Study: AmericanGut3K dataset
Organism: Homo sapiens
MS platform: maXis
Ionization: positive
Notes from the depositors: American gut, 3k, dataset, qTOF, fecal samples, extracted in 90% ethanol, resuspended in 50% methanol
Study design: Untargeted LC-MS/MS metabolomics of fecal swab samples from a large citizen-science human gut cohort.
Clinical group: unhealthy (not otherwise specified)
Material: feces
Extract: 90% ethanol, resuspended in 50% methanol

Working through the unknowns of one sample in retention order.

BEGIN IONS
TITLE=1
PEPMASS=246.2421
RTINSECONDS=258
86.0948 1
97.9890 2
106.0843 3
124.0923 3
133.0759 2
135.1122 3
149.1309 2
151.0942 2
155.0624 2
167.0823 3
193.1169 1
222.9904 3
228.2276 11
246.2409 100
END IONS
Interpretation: Ion formula probably C14H32NO2+.

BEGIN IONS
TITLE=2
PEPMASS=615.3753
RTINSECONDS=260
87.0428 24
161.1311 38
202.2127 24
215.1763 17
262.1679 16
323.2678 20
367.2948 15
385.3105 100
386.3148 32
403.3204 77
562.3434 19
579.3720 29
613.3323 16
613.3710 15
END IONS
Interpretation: Ion formula probably C32H55O11+.

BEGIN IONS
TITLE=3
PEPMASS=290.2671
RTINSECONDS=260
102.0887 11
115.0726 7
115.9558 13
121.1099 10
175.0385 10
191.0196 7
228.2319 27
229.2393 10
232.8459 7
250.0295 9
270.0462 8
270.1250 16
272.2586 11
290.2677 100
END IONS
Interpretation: Ion formula probably C16H36NO3+. This scan alone may not settle the call.

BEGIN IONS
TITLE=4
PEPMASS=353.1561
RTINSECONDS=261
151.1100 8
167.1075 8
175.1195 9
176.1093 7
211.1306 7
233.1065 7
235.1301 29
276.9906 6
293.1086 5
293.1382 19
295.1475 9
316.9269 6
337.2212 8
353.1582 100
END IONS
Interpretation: Composition C16H26NaO7+; not identified further. This scan alone may not settle the call.

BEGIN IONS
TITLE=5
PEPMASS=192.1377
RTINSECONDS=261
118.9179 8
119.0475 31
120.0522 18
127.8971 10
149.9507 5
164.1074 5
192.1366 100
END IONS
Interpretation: Composition C12H18NO+; not identified further. This scan alone may not settle the call.

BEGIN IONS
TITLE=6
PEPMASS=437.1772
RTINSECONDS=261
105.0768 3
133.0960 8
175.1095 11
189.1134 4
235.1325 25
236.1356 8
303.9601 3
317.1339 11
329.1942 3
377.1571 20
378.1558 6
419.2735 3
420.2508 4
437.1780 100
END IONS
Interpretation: Ion formula probably C20H30NaO9+.
Fragment ions: 437.1780 precursor; 377.1571 C18H26NaO7+; 317.1339 C16H22NaO5+; 235.1325 C14H19O3+; 175.1095 C10H16NaO+

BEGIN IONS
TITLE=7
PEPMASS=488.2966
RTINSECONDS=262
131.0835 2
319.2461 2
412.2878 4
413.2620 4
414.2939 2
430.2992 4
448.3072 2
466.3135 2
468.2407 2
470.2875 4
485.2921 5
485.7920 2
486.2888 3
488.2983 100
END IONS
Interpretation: Ion formula probably C26H43NNaO6+.

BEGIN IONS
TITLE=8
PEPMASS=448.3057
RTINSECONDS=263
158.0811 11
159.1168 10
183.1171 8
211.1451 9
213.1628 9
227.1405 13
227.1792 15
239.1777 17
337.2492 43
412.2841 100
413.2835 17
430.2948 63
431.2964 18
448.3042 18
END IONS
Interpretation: Tentatively glycocholic acid, CC(CCC(=O)NCC(=O)O)C1CCC2C3C(O)CC4CC(O)CCC4(C)C3CC(O)C12C (C26H43NO6, [M+H-H2O]+). Likely class: Steroids and steroid derivatives.
Ranked candidates: glycocholic acid, CC(CCC(=O)NCC(=O)O)C1CCC2C3C(O)CC4CC(O)CCC4(C)C3CC(O)C12C as [M+H-H2O]+: 0.61; 7-oxo-glycolithocholate, CC(CCC(=O)NCC(=O)O)C1CCC2C3C(=O)CC4CC(O)CCC4(C)C3CCC12C as [M+H]+: 0.07; something else: 0.32
Fragment ions: 448.3042 precursor; 430.2948 C26H40NO4+; 412.2841 C26H38NO3+; 239.1777 C18H23+; 227.1792 C17H23+; 213.1628 C16H21+; 183.1171 C14H15+; 159.1168 C12H15+; 158.0811 C7H12NO3+

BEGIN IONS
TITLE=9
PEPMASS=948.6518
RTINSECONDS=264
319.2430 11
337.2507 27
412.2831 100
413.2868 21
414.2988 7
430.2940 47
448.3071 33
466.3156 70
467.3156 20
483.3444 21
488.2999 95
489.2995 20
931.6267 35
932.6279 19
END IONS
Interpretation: Tentatively glycocholic acid, CC(CCC(=O)NCC(=O)O)C1CCC2C3C(O)CC4CC(O)CCC4(C)C3CC(O)C12C or a related isomer (C26H43NO6, [2M+NH4]+). Another ion of the same compound would help confirm this.
Fragment ions: 932.6279 C52H88N2O12+•; 931.6267 C52H87N2O12+; 488.2999 C28H42NO6+; 467.3156 C30H43O4+; 466.3156 C26H44NO6+; 430.2940 C26H40NO4+; 414.2988 C26H40NO3+; 412.2831 C26H38NO3+; 337.2507 C24H33O+; 319.2430 C24H31+

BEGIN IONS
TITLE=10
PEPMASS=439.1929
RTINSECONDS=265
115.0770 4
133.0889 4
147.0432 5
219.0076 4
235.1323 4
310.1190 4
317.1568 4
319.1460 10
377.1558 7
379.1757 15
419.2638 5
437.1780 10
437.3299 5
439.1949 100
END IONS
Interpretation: Ion formula probably C20H32NaO9+. This scan alone may not settle the call.

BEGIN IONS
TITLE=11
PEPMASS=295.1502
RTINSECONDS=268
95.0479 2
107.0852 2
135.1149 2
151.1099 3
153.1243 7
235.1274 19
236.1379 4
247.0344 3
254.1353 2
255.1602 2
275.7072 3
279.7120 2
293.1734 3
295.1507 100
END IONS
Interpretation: Ion formula probably C14H24NaO5+. This scan alone may not settle the call.

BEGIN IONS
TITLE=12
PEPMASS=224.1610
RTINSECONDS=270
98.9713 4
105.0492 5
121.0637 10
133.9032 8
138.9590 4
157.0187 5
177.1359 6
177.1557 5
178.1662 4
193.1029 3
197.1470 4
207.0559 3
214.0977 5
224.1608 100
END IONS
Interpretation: Ion formula probably C11H23NNaO2+. Another ion of the same compound would help confirm this.

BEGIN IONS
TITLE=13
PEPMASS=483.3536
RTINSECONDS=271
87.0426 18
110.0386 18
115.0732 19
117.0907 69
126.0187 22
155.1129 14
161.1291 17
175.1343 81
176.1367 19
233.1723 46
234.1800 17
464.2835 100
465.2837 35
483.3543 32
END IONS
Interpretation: Composition C24H51O9+; not identified further. Some main peaks are unassigned, so the spectrum may be mixed.

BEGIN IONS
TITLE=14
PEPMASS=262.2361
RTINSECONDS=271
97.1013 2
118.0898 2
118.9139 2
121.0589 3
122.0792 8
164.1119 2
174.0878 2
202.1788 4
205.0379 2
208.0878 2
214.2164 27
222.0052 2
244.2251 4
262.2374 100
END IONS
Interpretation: Likely formula C14H31NO3 ([M+H]+, ion C14H32NO3+). This scan alone may not settle the call.
Fragment ions: 262.2374 precursor; 244.2251 C14H30NO2+; 214.2164 C13H28NO+; 202.1788 C11H24NO2+; 97.1013 C7H13+

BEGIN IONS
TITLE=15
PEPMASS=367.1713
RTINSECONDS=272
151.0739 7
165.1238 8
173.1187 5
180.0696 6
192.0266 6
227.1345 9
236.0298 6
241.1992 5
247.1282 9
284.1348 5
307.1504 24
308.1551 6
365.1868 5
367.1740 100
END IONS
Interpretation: Ion formula probably C17H28NaO7+. This scan alone may not settle the call.
